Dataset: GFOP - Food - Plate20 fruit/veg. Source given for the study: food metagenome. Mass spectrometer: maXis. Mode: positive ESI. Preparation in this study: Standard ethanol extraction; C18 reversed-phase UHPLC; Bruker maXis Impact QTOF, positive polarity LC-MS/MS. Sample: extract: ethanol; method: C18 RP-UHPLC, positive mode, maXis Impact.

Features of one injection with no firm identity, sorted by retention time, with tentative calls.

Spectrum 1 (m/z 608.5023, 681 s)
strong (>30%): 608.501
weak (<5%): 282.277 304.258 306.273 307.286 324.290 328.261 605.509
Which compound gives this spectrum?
Ion formula C38H67NNaO3+; adduct and structure open. This ion alone may not settle the call.

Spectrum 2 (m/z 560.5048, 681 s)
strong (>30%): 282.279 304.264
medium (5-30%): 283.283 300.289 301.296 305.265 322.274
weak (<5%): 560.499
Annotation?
C36H66NO3+; most likely C36H65NO3 as [M+H]+. No structure assigned.
Peaks: 282.279 C18H36NO+ | 300.289 C18H38NO2+ | 304.264 C20H34NO+ | 322.274 C20H36NO2+ | 560.499 C36H66NO3+ (precursor)
Structure candidates for C36H65NO3 [M+H]+, most likely first: CCC=CCC=CCC=CCCCCCCCC(=O)NCCOC(=O)CCCCCCCCCCCCCCC (in silico), p=0.14 | CCC=CCC=CCC=CCCCCCCCC(=O)OCCNC(=O)CCCCCCCCCCCCCCC (in silico), p=0.07 | something else, p=0.79

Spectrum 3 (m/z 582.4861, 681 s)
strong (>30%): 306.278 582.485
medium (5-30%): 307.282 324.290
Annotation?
C36H65NNaO3+; most likely C36H65NO3 as [M+Na]+. No structure assigned. This ion alone may not settle the call.
Peaks: 306.278 C20H36NO+ | 324.290 C20H38NO2+ | 582.485 C36H65NNaO3+ (precursor)

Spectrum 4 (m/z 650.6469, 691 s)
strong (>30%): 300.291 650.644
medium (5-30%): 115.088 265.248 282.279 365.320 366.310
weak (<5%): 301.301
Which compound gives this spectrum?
Tentative composition C42H84NO3+.
Peaks: 282.279 C18H36NO+ | 300.291 C18H38NO2+ | 650.644 C42H84NO3+ (precursor)

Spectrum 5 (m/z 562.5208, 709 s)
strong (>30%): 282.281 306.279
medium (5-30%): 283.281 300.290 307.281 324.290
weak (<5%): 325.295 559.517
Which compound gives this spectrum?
Tentative composition C36H68NO3+. A better scan would help confirm this.
Peaks: 300.290 C18H38NO2+ | 306.279 C20H36NO+ | 324.290 C20H38NO2+
Structure candidates for C36H67NO3 [M+H]+, most likely first: CCCCCC=CCC=CCCCCCCCC(=O)NCCOC(=O)CCCCCCCCCCCCCCC (in silico), p=0.10 | something else, p=0.90

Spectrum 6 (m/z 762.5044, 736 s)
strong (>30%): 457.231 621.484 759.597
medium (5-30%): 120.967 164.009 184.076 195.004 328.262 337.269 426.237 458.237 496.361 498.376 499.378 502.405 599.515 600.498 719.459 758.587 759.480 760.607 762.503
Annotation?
Ion formula C41H74NNaO8P+; adduct and structure open.

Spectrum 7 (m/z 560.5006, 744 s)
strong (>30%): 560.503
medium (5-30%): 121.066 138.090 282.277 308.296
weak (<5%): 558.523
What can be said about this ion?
Ion formula C34H67NNaO3+; adduct and structure open. This ion alone may not settle the call.

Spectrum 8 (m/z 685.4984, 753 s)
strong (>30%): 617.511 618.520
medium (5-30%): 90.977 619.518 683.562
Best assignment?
Formula candidates: C35H70N2NaO9+ (67% of fragment height).

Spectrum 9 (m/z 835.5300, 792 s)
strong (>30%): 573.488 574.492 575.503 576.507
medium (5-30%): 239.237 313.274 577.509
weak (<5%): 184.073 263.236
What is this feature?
C43H80O13P+; most likely C43H79O13P as [M+H]+. No structure assigned. Likely class: Glycerophospholipids.
Peaks: 239.237 C16H31O+ | 313.274 C19H37O3+ | 573.488 C37H65O4+ | 575.503 C37H67O4+

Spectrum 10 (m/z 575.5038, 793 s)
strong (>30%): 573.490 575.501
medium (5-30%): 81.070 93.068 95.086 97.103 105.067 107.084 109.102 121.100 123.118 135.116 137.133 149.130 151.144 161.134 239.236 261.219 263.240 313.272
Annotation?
Tentative composition C37H67O4+. The call may need more than this one scan.
